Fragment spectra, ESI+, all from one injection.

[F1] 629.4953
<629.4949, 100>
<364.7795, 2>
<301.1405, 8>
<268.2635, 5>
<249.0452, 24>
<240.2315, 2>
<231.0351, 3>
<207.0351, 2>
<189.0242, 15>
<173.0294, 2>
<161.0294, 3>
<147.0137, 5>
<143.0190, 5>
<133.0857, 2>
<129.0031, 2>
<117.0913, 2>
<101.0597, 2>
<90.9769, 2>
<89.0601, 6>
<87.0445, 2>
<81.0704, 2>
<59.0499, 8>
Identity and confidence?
Low-mass fragments fit 117.0913 C6H13O2+, 101.0597 C5H9O2+, 89.0601 C4H9O2+, 87.0445 C4H7O2+, 81.0704 C6H9+. Eluted at 42.9 min.

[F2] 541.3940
<368.7745, 4>
<364.7820, 4>
<355.1367, 2>
<274.9528, 10>
<133.0860, 3>
<117.0912, 22> "C6H13O2+"
<101.0599, 22> "C5H9O2+"
<90.9769, 11>
<89.0600, 11> "C4H9O2+"
<87.0444, 3>
<66.9286, 13>
<59.0499, 100> "C3H7O+"
<57.0705, 2>
<57.0341, 10> "C3H5O+"
What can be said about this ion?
[M+H]+ of C27H56O10; best candidate, uncertain: PPG (9), CC(O)COC(C)COC(C)COC(C)COC(C)COC(C)COC(C)COC(C)COC(C)CO. Likely class: Organooxygen compounds. Confidence 0.62. Eluted at 42.9 min.
Structure candidates for C27H56O10 [M+H]+, most likely first: PPG (9), CC(O)COC(C)COC(C)COC(C)COC(C)COC(C)COC(C)COC(C)COC(C)CO, p=0.62; other, p=0.38

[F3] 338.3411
<338.3418, 51> "C22H44NO+ (precursor)"
<303.3059, 39> "C22H39+ (H2O + NH3 lost)"
<300.8689, 86>
<270.8762, 57>
<256.8793, 60>
<149.1328, 38> "C11H17+ (C11H27NO lost)"
<135.1166, 69> "C10H15+"
<125.0965, 31> "C8H13O+"
<121.1014, 39> "C9H13+"
<114.0915, 35> "C6H12NO+"
<111.1170, 42> "C8H15+"
<109.1017, 46> "C8H13+"
<97.1015, 100> "C7H13+"
<95.0860, 76> "C7H11+"
<85.1017, 34> "C6H13+"
<83.0860, 97> "C6H11+"
<81.0702, 63> "C6H9+"
<71.0860, 56> "C5H11+"
<69.0705, 81> "C5H9+"
<66.8923, 62>
<60.0815, 56> "C3H10N+"
<57.0707, 72> "C4H9+"
What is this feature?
A weak lead: FA 22:1 amide, C22H43NO, [M+H]+. Confidence 0.79. Eluted at 43.0 min.

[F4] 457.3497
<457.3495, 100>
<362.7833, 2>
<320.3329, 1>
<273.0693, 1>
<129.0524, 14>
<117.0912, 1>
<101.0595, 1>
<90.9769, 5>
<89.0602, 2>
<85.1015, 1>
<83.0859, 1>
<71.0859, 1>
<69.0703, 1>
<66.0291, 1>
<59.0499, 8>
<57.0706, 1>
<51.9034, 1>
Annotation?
Low-mass fragments fit 117.0912 C6H13O2+, 101.0595 C5H9O2+, 89.0602 C4H9O2+, 85.1015 C6H13+, 83.0859 C6H11+, 71.0859 C5H11+, 69.0703 C5H9+. Eluted at 43.0 min.

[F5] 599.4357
<581.3808, 4>
<478.2433, 2>
<133.0860, 3>
<117.0910, 19> "C6H13O2+"
<101.0599, 20> "C5H9O2+"
<90.9771, 11>
<89.0601, 9> "C4H9O2+"
<86.0970, 2>
<80.9484, 3>
<79.0546, 3>
<59.0499, 100> "C3H7O+"
<57.0709, 3>
<57.0343, 11> "C3H5O+"
Which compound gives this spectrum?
[M+H]+ of C30H62O11; a weak lead is CC(O)COC(C)COC(C)COC(C)COC(C)COCC(C)OCC(C)OCC(C)OCC(C)OCC(C)O or something close to it. Likely class: Organooxygen compounds. Confidence 0.52. Eluted at 43.0 min.
Structure candidates for C30H62O11 [M+H]+, most likely first: PPG (10), CC(O)COC(C)COC(C)COC(C)COC(C)COC(C)COC(C)COC(C)COC(C)COC(C)CO, p=0.30; CC(O)COC(C)COC(C)COC(C)COC(C)COCC(C)OCC(C)OCC(C)OCC(C)OCC(C)O, p=0.13; other, p=0.57

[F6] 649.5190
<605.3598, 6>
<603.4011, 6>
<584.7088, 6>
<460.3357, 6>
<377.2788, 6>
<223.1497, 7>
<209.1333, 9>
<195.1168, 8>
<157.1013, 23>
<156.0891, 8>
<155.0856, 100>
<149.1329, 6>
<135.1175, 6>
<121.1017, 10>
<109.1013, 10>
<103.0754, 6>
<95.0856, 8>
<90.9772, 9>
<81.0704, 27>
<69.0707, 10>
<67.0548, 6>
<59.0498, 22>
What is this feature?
Candidate ion formulas, none certain: C43H69O4+ 0.78. If right, neutral C43H68O4, [M+H]+. If C43H69O4+: assigned ions: 223.1497 C17H19+, 209.1333 C16H17+, 195.1168 C15H15+, 157.1013 C12H13+, 155.0856 C12H11+, 149.1329 C11H17+, 135.1175 C10H15+, 121.1017 C9H13+, 109.1013 C8H13+, 103.0754 C5H11O2+, 95.0856 C7H11+, 81.0704 C6H9+, 69.0707 C5H9+, 67.0548 C5H7+, 59.0498 C3H7O+. Eluted at 43.0 min.

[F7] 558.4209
<497.2061, 3>
<364.7798, 3>
<362.7830, 3>
<175.1330, 3>
<117.0912, 27> "C6H13O2+"
<115.0755, 3>
<101.0600, 3>
<90.9774, 3>
<89.0602, 2>
<59.0499, 100> "C3H7O+"
<57.0342, 10> "C3H5O+"
Annotation?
[M+NH4]+ of C27H56O10; best candidate, uncertain: PPG (9), CC(O)COC(C)COC(C)COC(C)COC(C)COC(C)COC(C)COC(C)COC(C)CO. Likely class: Organooxygen compounds. Confidence 0.58. Eluted at 43.0 min.
Structure candidates for C27H56O10 [M+NH4]+, most likely first: PPG (9), CC(O)COC(C)COC(C)COC(C)COC(C)COC(C)COC(C)COC(C)COC(C)CO, p=0.58; other, p=0.42

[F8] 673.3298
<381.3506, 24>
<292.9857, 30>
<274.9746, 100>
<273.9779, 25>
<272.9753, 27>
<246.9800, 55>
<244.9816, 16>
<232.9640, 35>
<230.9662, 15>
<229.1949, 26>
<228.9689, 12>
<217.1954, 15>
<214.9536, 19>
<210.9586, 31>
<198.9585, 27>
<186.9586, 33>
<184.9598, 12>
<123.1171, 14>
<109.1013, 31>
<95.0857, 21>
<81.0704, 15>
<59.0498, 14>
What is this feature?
Low-mass fragments fit 123.1171 C9H15+, 109.1013 C8H13+, 95.0857 C7H11+, 81.0704 C6H9+, 59.0498 C3H7O+. Eluted at 43.0 min.

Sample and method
Organism or sample type: Bathymodiolus childressi
Instrument: Q Exactive
Preparation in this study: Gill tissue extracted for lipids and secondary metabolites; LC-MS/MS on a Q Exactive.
Material: gill tissue
Data set: Bathymodiolus comp
Tags: metabolomics
Accession: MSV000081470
